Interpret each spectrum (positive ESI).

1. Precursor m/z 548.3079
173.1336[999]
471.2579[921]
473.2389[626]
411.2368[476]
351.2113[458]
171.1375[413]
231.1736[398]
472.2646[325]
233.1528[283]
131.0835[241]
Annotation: Ion formula probably C26H46NO11+. Another ion of the same compound would help confirm this. (p = 0.71). RT 5.1 min.
Assigned peaks: m/z 171.1375 C10H19O2+; m/z 231.1736 C16H23O+; m/z 233.1528 C15H21O2+; m/z 411.2368 C22H35O7+; m/z 471.2579 C24H39O9+; m/z 472.2646 C24H40O9+•; m/z 473.2389 C23H37O10+

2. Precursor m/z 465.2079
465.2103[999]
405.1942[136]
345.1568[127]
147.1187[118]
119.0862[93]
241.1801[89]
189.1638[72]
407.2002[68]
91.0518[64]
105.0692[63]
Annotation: Ion formula probably C22H34NaO9+. This scan alone may not settle the call. RT 4.8 min.

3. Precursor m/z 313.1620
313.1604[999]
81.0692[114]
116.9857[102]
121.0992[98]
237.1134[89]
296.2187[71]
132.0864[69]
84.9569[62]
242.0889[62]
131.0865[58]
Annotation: Ion formula probably C14H26NaO6+. This scan alone may not settle the call. RT 4.8 min.

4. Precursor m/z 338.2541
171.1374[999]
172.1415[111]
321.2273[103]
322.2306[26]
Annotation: [M+NH4]+ of C16H32O6, probably 2-[2-[2-(2-hydroxyethoxy)ethoxy]ethoxy]ethyl octanoate, CCCCCCCC(=O)OCCOCCOCCOCCO. (p = 0.70). RT 4.8 min.
Ranked candidates for C16H32O6 [M+NH4]+: 2-[2-[2-(2-hydroxyethoxy)ethoxy]ethoxy]ethyl octanoate, CCCCCCCC(=O)OCCOCCOCCOCCO (70%); CCCCC(CC)C(=O)OCCOCCOCCOCCO (4%); other (26%)
Assigned peaks: m/z 171.1374 C10H19O2+ (*CCOC(=O)CCCCCCC); m/z 321.2273 C16H33O6+

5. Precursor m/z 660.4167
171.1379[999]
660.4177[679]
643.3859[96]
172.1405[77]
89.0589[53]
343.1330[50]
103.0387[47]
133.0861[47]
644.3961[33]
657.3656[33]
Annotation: [M+NH4]+ of C30H58O14, probably CCCCCCCC(=O)OCCOCCOCCOCCOCCOCCOCCOCCOCCOCCOCC(=O)O. (p = 0.71). RT 5.0 min.
Ranked candidates for C30H58O14 [M+NH4]+: CCCCCCCC(=O)OCCOCCOCCOCCOCCOCCOCCOCCOCCOCCOCC(=O)O (71%); other (29%)
Assigned peaks: m/z 89.0589 C4H9O2+; m/z 103.0387 C4H7O3+ (*CCOCC(=O)O); m/z 171.1379 C10H19O2+ (*CCOC(=O)CCCCCCC); m/z 643.3859 C30H59O14+; m/z 660.4177 C30H62NO14+ (precursor)

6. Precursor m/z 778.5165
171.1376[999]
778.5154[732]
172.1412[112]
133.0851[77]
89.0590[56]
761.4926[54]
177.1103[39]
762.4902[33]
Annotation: [M+NH4]+ of C36H72O16, probably CCCCCCCC(=O)OCCOCCOCCOCCOCCOCCOCCOCCOCCOCCOCCOCCOCCOCCO. Likely class: Fatty Acyls. (p = 0.72). RT 5.1 min.
Ranked candidates for C36H72O16 [M+NH4]+: CCCCCCCC(=O)OCCOCCOCCOCCOCCOCCOCCOCCOCCOCCOCCOCCOCCOCCO (72%); CCCCC(CC)C(=O)OCCOCCOCCOCCOCCOCCOCCOCCOCCOCCOCCOCCOCCOCCO (4%); other (24%)
Assigned peaks: m/z 89.0590 C4H9O2+ (*CCOCCO); m/z 171.1376 C10H19O2+ (*CCOC(=O)CCCCCCC); m/z 761.4926 C36H73O16+; m/z 778.5154 C36H76NO16+ (precursor)

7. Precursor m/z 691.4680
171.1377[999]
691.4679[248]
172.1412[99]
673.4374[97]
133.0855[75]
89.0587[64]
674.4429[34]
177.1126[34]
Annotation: [M+NH4]+ of C32H64O14, probably CCCCCCCC(=O)OCCOCCOCCOCCOCCOCCOCCOCCOCCOCCOCCOCCO. What was isolated is the M+1 isotope of that ion. (p = 0.70). RT 5.0 min.

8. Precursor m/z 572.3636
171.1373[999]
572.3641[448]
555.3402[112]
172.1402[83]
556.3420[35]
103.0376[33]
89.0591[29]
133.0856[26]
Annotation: [M+NH4]+ of C26H50O12; best candidate, uncertain: CCCCCCCC(=O)OCCOCCOCCOCCOCCOCCOCCOCCOCC(=O)O. (p = 0.68). RT 5.0 min.
Ranked candidates for C26H50O12 [M+NH4]+: CCCCCCCC(=O)OCCOCCOCCOCCOCCOCCOCCOCCOCC(=O)O (68%); CCCCC(CC)C(=O)OCCOCCOCCOCCOCCOCCOCCOCCOCC(=O)O (4%); other (28%)
Assigned peaks: m/z 171.1373 C10H19O2+; m/z 572.3641 C26H54NO12+ (precursor)

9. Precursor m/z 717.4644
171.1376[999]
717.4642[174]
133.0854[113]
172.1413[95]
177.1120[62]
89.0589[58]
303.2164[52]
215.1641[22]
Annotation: [M+H]+ of C34H68O15, probably CCCCCCCC(=O)OCCOCCOCCOCCOCCOCCOCCOCCOCCOCCOCCOCCOCCO. Likely class: Fatty Acyls. (p = 0.75). RT 5.0 min.
Ranked candidates for C34H68O15 [M+H]+: CCCCCCCC(=O)OCCOCCOCCOCCOCCOCCOCCOCCOCCOCCOCCOCCOCCO (75%); other (25%)
Assigned peaks: m/z 89.0589 C4H9O2+ (*CCOCCO); m/z 171.1376 C10H19O2+ (*CCOC(=O)CCCCCCC); m/z 303.2164 C16H31O5+ (*CCOCCOCCOCCOC(=O)CCCCCCC); m/z 717.4642 C34H69O15+ (precursor)

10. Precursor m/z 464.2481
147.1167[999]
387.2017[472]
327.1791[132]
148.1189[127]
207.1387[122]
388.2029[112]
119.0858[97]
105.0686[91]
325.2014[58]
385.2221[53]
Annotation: Ion formula probably C21H38NO10+. (p = 0.66). RT 4.9 min.
Assigned peaks: m/z 119.0858 C9H11+; m/z 147.1167 C11H15+; m/z 207.1387 C13H19O2+; m/z 325.2014 C18H29O5+; m/z 327.1791 C17H27O6+; m/z 385.2221 C20H33O7+; m/z 387.2017 C19H31O8+

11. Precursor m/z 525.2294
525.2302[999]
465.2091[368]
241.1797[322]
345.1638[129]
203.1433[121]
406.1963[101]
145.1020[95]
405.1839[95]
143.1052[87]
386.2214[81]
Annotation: Ion formula probably C24H38NaO11+. This scan alone may not settle the call. (p = 0.83). RT 4.8 min.
Assigned peaks: m/z 203.1433 C14H19O+; m/z 241.1797 C14H25O3+; m/z 465.2091 C22H34NaO9+; m/z 525.2302 C24H38NaO11+ (precursor)

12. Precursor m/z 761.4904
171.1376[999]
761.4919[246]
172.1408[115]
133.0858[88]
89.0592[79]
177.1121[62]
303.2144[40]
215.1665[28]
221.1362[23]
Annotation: [M+H]+ of C36H72O16; best candidate, uncertain: CCCCCCCC(=O)OCCOCCOCCOCCOCCOCCOCCOCCOCCOCCOCCOCCOCCOCCO. (p = 0.70). RT 5.0 min.
Ranked candidates for C36H72O16 [M+H]+: CCCCCCCC(=O)OCCOCCOCCOCCOCCOCCOCCOCCOCCOCCOCCOCCOCCOCCO (70%); CCCCC(CC)C(=O)OCCOCCOCCOCCOCCOCCOCCOCCOCCOCCOCCOCCOCCOCCO (6%); other (24%)
Assigned peaks: m/z 89.0592 C4H9O2+; m/z 171.1376 C10H19O2+; m/z 761.4919 C36H73O16+ (precursor)

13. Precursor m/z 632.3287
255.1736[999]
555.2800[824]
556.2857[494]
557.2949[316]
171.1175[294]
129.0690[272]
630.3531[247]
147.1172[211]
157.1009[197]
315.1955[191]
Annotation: Ion formula probably C30H50NO13+. This scan alone may not settle the call. (p = 0.78). RT 5.2 min.
Assigned peaks: m/z 129.0690 C10H9+; m/z 147.1172 C11H15+; m/z 157.1009 C12H13+; m/z 171.1175 C13H15+; m/z 255.1736 C18H23O+; m/z 315.1955 C20H27O3+; m/z 555.2800 C28H43O11+; m/z 556.2857 C28H44O11+•; m/z 557.2949 C28H45O11+

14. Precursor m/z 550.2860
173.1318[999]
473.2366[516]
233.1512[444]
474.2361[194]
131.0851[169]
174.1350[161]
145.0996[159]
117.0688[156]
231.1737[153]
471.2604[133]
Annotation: Ion formula probably C25H44NO12+. This scan alone may not settle the call. (p = 0.90). RT 5.1 min.
Assigned peaks: m/z 117.0688 C9H9+; m/z 131.0851 C10H11+; m/z 173.1318 C13H17+; m/z 231.1737 C16H23O+; m/z 471.2604 C24H39O9+; m/z 473.2366 C23H37O10+

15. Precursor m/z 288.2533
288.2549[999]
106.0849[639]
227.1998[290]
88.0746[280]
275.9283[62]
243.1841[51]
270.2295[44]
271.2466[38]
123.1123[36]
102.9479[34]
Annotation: Ion formula C16H34NO3+; adduct and structure open. This scan alone may not settle the call. RT 5.2 min.

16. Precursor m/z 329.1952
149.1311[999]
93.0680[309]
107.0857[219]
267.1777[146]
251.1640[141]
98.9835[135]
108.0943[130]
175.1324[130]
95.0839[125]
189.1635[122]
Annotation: Ion formula C17H29O6+; adduct and structure open. This scan alone may not settle the call. RT 5.2 min.

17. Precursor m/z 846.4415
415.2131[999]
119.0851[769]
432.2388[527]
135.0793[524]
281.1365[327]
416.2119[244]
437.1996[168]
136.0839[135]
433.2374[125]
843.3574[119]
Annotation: Ion formula probably C48H64NO12+. Another ion of the same compound would help confirm this. (p = 0.69). RT 5.2 min.
Assigned peaks: m/z 119.0851 C9H11+; m/z 135.0793 C9H11O+; m/z 281.1365 C15H21O5+; m/z 416.2119 C16H34NO11+; m/z 432.2388 C24H34NO6+; m/z 433.2374 C28H33O4+; m/z 437.1996 C19H33O11+

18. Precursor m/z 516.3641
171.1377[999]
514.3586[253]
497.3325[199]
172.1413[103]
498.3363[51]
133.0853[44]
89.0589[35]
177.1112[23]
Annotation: Candidate ion formulas, none certain: C26H50N3O7+ 0.11. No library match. RT 4.9 min.

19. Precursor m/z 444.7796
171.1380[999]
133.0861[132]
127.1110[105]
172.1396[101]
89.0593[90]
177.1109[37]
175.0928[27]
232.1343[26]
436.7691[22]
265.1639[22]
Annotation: Fragments with one fitting formula: 171.1380 C10H19O2+, 89.0593 C4H9O2+. Formula: undetermined. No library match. RT 5.1 min.

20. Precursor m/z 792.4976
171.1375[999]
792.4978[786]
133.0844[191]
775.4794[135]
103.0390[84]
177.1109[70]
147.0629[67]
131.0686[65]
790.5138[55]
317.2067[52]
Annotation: C36H74NO17+; most likely C36H70O17 as [M+NH4]+. No structure assigned. This scan alone may not settle the call. (p = 0.88). RT 5.1 min.
Assigned peaks: m/z 103.0390 C4H7O3+; m/z 171.1375 C10H19O2+; m/z 792.4978 C36H74NO17+ (precursor)

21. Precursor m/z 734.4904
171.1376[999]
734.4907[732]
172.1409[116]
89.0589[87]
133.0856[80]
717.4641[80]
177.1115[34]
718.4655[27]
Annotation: [M+NH4]+ of C34H68O15, probably CCCCCCCC(=O)OCCOCCOCCOCCOCCOCCOCCOCCOCCOCCOCCOCCOCCO. (p = 0.74). RT 5.0 min.
Ranked candidates for C34H68O15 [M+NH4]+: CCCCCCCC(=O)OCCOCCOCCOCCOCCOCCOCCOCCOCCOCCOCCOCCOCCO (74%); CCCCC(CC)C(=O)OCCOCCOCCOCCOCCOCCOCCOCCOCCOCCOCCOCCOCCO (4%); other (22%)
Assigned peaks: m/z 89.0589 C4H9O2+ (*CCOCCO); m/z 171.1376 C10H19O2+ (*CCOC(=O)CCCCCCC); m/z 717.4641 C34H69O15+; m/z 734.4907 C34H72NO15+ (precursor)

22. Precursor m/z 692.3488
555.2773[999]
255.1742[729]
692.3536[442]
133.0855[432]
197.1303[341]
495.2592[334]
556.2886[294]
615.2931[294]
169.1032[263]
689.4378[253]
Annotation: Ion formula probably C32H54NO15+. Another ion of the same compound would help confirm this. (p = 0.73). RT 5.2 min.
Assigned peaks: m/z 255.1742 C18H23O+; m/z 495.2592 C26H39O9+; m/z 555.2773 C28H43O11+; m/z 556.2886 C31H42NO8+; m/z 692.3536 C32H54NO15+ (precursor)

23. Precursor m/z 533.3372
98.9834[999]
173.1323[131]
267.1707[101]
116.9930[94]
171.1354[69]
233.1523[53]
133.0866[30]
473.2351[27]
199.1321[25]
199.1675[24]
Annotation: Ion formula probably C24H55O8P2+. This scan alone may not settle the call. (p = 0.85). RT 5.1 min.
Assigned peaks: m/z 98.9834 H4O4P+; m/z 173.1323 C13H17+; m/z 233.1523 C15H21O2+; m/z 267.1707 C12H28O4P+

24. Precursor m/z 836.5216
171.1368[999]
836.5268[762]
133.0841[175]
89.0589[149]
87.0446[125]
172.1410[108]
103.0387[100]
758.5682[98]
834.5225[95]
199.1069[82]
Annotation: Fragments with one fitting formula: 103.0387 C4H7O3+, 89.0589 C4H9O2+, 87.0446 C4H7O2+. Formula: undetermined. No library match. RT 5.1 min.

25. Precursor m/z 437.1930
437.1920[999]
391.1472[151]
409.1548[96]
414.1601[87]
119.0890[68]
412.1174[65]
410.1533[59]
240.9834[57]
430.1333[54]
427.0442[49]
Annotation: Ion formula probably C24H30NaO6+. RT 5.2 min.

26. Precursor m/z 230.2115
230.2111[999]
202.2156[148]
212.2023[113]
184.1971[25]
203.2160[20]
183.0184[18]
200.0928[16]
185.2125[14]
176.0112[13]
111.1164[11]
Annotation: Ion formula C13H28NO2+; adduct and structure open. This scan alone may not settle the call. RT 5.2 min.

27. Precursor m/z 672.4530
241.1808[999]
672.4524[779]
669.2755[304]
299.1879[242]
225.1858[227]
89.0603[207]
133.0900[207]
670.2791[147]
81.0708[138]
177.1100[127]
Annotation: Ion formula probably C32H66NO13+. The call may need more than this one scan. (p = 0.58). RT 4.8 min.
Assigned peaks: m/z 89.0603 C4H9O2+; m/z 225.1858 C14H25O2+; m/z 241.1808 C14H25O3+; m/z 299.1879 C19H25NO2+•; m/z 672.4524 C32H66NO13+ (precursor)

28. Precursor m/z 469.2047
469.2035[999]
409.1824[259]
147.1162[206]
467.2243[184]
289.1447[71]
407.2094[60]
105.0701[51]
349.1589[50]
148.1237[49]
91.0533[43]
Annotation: Ion formula probably C21H34NaO10+. (p = 0.57). RT 4.9 min.
Assigned peaks: m/z 91.0533 C7H7+; m/z 105.0701 C8H9+; m/z 147.1162 C11H15+; m/z 148.1237 C11H16+•; m/z 409.1824 C19H30NaO8+; m/z 469.2035 C21H34NaO10+ (precursor)

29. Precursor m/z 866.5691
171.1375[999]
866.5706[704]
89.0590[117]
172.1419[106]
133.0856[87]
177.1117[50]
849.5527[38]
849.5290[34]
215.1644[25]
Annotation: [M+NH4]+ of C40H80O18, probably CCCCCCCC(=O)OCCOCCOCCOCCOCCOCCOCCOCCOCCOCCOCCOCCOCCOCCOCCOCCO. Likely class: Fatty Acyls. (p = 0.72). RT 5.1 min.
Ranked candidates for C40H80O18 [M+NH4]+: CCCCCCCC(=O)OCCOCCOCCOCCOCCOCCOCCOCCOCCOCCOCCOCCOCCOCCOCCOCCO (72%); other (28%)
Assigned peaks: m/z 89.0590 C4H9O2+ (*CCOCCO); m/z 171.1375 C10H19O2+ (*CCOC(=O)CCCCCCC); m/z 866.5706 C40H84NO18+ (precursor)

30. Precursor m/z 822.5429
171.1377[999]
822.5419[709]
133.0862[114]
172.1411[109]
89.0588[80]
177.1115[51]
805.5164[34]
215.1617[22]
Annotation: [M+NH4]+ of C38H76O17, probably CCCCCCCC(=O)OCCOCCOCCOCCOCCOCCOCCOCCOCCOCCOCCOCCOCCOCCOCCO. (p = 0.73). RT 5.1 min.
Ranked candidates for C38H76O17 [M+NH4]+: CCCCCCCC(=O)OCCOCCOCCOCCOCCOCCOCCOCCOCCOCCOCCOCCOCCOCCOCCO (73%); CCCCC(CC)C(=O)OCCOCCOCCOCCOCCOCCOCCOCCOCCOCCOCCOCCOCCOCCOCCO (4%); other (23%)
Assigned peaks: m/z 89.0588 C4H9O2+ (*CCOCCO); m/z 171.1377 C10H19O2+ (*CCOC(=O)CCCCCCC); m/z 822.5419 C38H80NO17+ (precursor)

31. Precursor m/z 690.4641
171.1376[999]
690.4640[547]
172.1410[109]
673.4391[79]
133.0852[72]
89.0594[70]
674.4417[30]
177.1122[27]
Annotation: [M+NH4]+ of C32H64O14, probably CCCCCCCC(=O)OCCOCCOCCOCCOCCOCCOCCOCCOCCOCCOCCOCCO. Likely class: Fatty Acyls. (p = 0.78). RT 5.0 min.
Ranked candidates for C32H64O14 [M+NH4]+: CCCCCCCC(=O)OCCOCCOCCOCCOCCOCCOCCOCCOCCOCCOCCOCCO (78%); other (22%)
Assigned peaks: m/z 89.0594 C4H9O2+ (*CCOCCO); m/z 171.1376 C10H19O2+ (*CCOC(=O)CCCCCCC); m/z 673.4391 C32H65O14+; m/z 690.4640 C32H68NO14+ (precursor)

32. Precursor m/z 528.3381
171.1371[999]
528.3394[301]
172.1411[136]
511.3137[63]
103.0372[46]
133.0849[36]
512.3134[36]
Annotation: [M+NH4]+ of C24H46O11; best candidate, uncertain: CCCCCCCC(=O)OCCOCCOCCOCCOCCOCCOCCOCC(=O)O. Likely class: Carboxylic acids and derivatives. (p = 0.63). RT 5.0 min.
Ranked candidates for C24H46O11 [M+NH4]+: CCCCCCCC(=O)OCCOCCOCCOCCOCCOCCOCCOCC(=O)O (63%); CCCCC(CC)C(=O)OCCOCCOCCOCCOCCOCCOCCOCC(=O)O (6%); other (31%)
Assigned peaks: m/z 171.1371 C10H19O2+; m/z 528.3394 C24H50NO11+ (precursor)

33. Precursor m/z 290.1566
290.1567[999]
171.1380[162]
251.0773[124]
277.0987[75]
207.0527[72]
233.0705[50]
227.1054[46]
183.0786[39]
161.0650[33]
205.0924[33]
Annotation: Reads as calcium adduct ion (CaC11H28N3OS+). (p = 0.51). RT 5.0 min.

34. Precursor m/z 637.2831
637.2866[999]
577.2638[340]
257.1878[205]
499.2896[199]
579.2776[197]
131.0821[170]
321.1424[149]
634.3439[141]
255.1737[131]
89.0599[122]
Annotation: Precursor loses C2H4O2 to 577.2638. Fragments with one fitting formula: 89.0599 C4H9O2+. Possible markers: 89.0599 (polyethylene glycol unit). Formula: undetermined. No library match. RT 5.2 min.

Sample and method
Sample origin: Homo sapiens
Instrument: maXis
Study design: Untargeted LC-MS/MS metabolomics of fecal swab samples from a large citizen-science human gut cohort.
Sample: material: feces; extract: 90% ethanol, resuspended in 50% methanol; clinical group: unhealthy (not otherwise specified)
Data set: AmericanGut3K dataset
